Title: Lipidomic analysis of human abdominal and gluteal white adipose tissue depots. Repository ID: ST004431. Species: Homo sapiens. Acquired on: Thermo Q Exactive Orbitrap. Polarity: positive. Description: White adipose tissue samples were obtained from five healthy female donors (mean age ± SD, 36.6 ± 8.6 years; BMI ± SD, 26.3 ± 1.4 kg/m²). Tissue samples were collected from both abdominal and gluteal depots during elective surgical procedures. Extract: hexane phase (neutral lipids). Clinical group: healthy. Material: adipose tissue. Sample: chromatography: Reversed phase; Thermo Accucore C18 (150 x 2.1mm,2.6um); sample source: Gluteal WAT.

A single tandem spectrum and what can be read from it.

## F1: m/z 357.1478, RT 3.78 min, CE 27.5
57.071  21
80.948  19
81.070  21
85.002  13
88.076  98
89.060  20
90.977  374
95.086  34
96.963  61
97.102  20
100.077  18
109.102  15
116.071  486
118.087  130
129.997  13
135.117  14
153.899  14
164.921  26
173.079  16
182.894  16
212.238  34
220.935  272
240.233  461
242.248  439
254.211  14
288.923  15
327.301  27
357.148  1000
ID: Low-mass fragments fit 118.087 C5H12NO2+, 116.071 C5H10NO2+, 95.086 C7H11+, 88.076 C4H10NO+. The spectrum may be mixed.
